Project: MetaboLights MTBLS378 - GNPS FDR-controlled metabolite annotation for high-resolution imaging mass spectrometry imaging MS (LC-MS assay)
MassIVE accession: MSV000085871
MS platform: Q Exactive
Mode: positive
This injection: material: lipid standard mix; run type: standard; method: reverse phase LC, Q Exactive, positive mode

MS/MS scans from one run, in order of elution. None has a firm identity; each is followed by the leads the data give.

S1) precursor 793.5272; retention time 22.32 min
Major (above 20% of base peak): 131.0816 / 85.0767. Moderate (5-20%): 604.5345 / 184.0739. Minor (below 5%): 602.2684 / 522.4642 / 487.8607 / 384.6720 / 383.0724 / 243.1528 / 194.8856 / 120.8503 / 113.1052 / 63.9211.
Low-mass fragments fit 131.0816 C5H11N2O2+, 85.0767 C4H9N2+.

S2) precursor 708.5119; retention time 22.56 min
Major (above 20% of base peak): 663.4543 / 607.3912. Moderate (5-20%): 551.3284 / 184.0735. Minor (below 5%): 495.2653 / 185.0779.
Candidate ion formulas, none certain: C44H71NO4P+ (92% of fragment height). Neutral losses: C2H7N to 663.4543.

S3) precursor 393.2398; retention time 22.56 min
Major (above 20% of base peak): 155.0105 [C3H8O5P+]. Moderate (5-20%): 391.3759 / 272.7840 / 239.2387 / 97.1013 [C7H13+].
Ion C19H38O6P+, likely [M+H]+ of C19H37O6P; structure open. Class: Glycerophospholipids.
Candidates for C19H37O6P [M+H]+, with the chance of each: CPA(16:0/0:0), CCCCCCCCCCCCCCCC(=O)OCC1COP(=O)(O)O1: 47%; other: 53%

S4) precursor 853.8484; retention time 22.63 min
Major (above 20% of base peak): 853.8488 [C57H109N2O2+ precursor] / 589.6053 [C39H77N2O+] / 571.5911 / 308.3312 [C21H42N+] / 71.0759. Moderate (5-20%): 572.5768 [C39H74NO+] / 294.3172 [C20H40N+] / 184.0738. Minor (below 5%): 819.9760 / 737.2233 / 723.8347 / 440.2887 / 322.3099 / 169.1911.
Ion C57H109N2O2+, likely [M+H]+ of C57H108N2O2; structure open.
Candidates for C57H108N2O2 [M+H]+, with the chance of each: CCCCCCCCC=CCCCCCCCCN(CCCNC(=O)CCCCCCCC=CCCCCCCCC)C(=O)CCCCCCCC=CCCCCCCCC: 38%; CCCCCCCCC=CCCCCCCCCN(CC(C)NC(=O)CCCCCCCC=CCCCCCCCC)C(=O)CCCCCCCC=CCCCCCCCC: 4%; other: 58%

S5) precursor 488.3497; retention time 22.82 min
Major (above 20% of base peak): 488.3486 [C26H51NO5P+ precursor] / 390.3740 [C26H48NO+ loss of H3PO4] / 264.2690 [C18H34N+]. Minor (below 5%): 477.8924 / 468.5391 / 312.9020 / 280.8647 / 264.2968 / 247.2422.
Likely the lipid CerP 26:1;O2 (C26H52NO6P, [M+H-H2O]+).

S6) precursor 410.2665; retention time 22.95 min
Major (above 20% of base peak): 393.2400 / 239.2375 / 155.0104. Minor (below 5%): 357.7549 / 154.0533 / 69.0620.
Candidate ion formulas, none certain: C19H41NO6P+ (78% of fragment height); C24H37NNaO3+ (78% of fragment height). Under C19H41NO6P+: fragments: 393.2400 C19H38O6P+, 239.2375 C16H31O+, 155.0104 C3H8O5P+. Neutral losses: NH3 to 393.2400.

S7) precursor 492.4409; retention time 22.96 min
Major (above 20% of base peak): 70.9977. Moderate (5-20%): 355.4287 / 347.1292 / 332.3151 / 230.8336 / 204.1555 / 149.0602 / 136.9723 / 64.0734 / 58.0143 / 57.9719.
Tentative composition C31H58NO3+. This ion alone may not settle the call. Much of the strong signal is not assigned to this ion.

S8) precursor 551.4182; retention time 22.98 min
Major (above 20% of base peak): 495.2663 / 488.3501 [C26H51NO5P+ loss of C2H9NO] / 408.3852 [C26H50NO2+] / 390.3737 [C26H48NO+] / 264.2692 [C18H34N+] / 142.9487. Moderate (5-20%): 439.2039 / 289.1779 / 240.0962 / 239.2390 / 239.0956 / 223.1183 / 150.0633 / 149.0595 [C9H9O2+].
Tentative composition C28H60N2O6P+.

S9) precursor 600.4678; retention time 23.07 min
Major (above 20% of base peak): 502.4989 / 415.2530 / 264.2693 [C18H34N+] / 177.1122 [C8H17O4+] / 133.0863 [C6H13O3+] / 89.0604 [C4H9O2+] / 71.0578. Moderate (5-20%): 383.3157 / 371.7784 / 371.2282 [C16H35O9+] / 221.1394 [C10H21O5+] / 202.8301 / 184.1954 / 71.0619.
Tentative composition C30H66NO10+. Class: Organooxygen compounds.

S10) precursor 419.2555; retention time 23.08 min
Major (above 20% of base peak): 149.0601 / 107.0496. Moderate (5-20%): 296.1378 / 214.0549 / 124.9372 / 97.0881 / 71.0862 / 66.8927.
Candidate ion formulas, none certain: C21H40O6P+ (67% of fragment height). Low-mass fragments fit 107.0496 C7H7O+, 71.0862 C5H11+.

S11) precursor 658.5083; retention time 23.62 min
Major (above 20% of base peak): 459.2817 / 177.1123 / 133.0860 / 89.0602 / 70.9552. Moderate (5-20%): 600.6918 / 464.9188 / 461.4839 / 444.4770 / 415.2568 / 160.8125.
Low-mass fragments fit 133.0860 C6H13O3+, 89.0602 C4H9O2+.

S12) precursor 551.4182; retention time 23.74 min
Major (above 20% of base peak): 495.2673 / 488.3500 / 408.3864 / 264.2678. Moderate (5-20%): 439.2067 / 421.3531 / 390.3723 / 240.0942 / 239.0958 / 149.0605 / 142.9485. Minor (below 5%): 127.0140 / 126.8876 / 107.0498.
Tentative composition C28H60N2O6P+.

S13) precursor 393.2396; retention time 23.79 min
Major (above 20% of base peak): 155.0104 [C3H8O5P+] / 71.0344 / 71.0299. Moderate (5-20%): 239.2369 [C16H31O+] / 117.1192 / 109.1019 [C8H13+] / 95.0859 [C7H11+] / 83.0863 [C6H11+] / 71.9565 / 61.0274.
Tentative composition C19H38O6P+.

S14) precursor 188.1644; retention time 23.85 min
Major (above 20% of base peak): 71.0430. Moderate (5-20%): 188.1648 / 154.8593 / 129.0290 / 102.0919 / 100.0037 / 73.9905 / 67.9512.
Ion formula C10H22NO2+; adduct and structure open. This scan alone may not settle the call. Much of the strong signal is not assigned to this ion.

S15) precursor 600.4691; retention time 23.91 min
Major (above 20% of base peak): 502.4946 / 415.2523 / 264.2685 [C18H34N+] / 177.1123 [C8H17O4+] / 133.0861 [C6H13O3+] / 89.0604 [C4H9O2+]. Moderate (5-20%): 600.4697 [C30H66NO10+ precursor] / 421.8088 / 221.1156 / 173.1621 / 164.1023 / 154.8161 / 93.9999 / 54.9773.
Ion formula C30H66NO10+; adduct and structure open. Class: Organooxygen compounds. This scan alone may not settle the call.
